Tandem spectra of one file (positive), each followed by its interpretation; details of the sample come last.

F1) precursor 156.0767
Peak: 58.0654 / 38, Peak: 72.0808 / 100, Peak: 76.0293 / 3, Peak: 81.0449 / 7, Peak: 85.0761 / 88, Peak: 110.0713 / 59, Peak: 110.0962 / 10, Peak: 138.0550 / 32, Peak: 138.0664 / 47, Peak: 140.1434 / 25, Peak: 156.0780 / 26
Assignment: Likely histidine, NC(Cc1c[nH]cn1)C(=O)O (C6H9N3O2, [M+H]+). Class: Carboxylic acids and derivatives. The spectrum may be mixed. RT 18.0 min. Collision energy 40.
Chance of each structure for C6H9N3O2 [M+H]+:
  80% histidine, NC(Cc1c[nH]cn1)C(=O)O
  20% not listed
Annotated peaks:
  156.0780: precursor
  138.0664: C6H8N3O+
  110.0713: C5H8N3+ histidine immonium
  85.0761: C4H9N2+
  81.0449: C4H5N2+ (*Cc1c[nH]cn1)
  72.0808: C4H10N+
  58.0654: C3H8N+

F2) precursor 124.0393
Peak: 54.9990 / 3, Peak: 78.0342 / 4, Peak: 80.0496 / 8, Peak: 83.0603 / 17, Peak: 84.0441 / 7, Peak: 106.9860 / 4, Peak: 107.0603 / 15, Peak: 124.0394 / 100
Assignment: Ion formula probably C6H6NO2+. The spectrum may be mixed. RT 18.0 min. Collision energy 40.

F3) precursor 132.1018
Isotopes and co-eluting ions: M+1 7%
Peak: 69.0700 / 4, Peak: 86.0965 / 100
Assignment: Tentatively Isoleucine, CCC(C)C(N)C(=O)O or a related isomer (C6H13NO2, [M+H]+). Class: Carboxylic acids and derivatives. RT 18.1 min. Collision energy 40.
Chance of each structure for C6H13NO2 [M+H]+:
  26% Isoleucine, CCC(C)C(N)C(=O)O
  9% Leucine, CC(C)CC(N)C(=O)O
  3% Norleucine, CCCCC(N)C(=O)O
  62% not listed
Annotated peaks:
  86.0965: C5H12N+
  69.0700: C5H9+

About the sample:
Sample origin: Mus musculus
Instrument: Thermo Q Exactive Orbitrap
Preparation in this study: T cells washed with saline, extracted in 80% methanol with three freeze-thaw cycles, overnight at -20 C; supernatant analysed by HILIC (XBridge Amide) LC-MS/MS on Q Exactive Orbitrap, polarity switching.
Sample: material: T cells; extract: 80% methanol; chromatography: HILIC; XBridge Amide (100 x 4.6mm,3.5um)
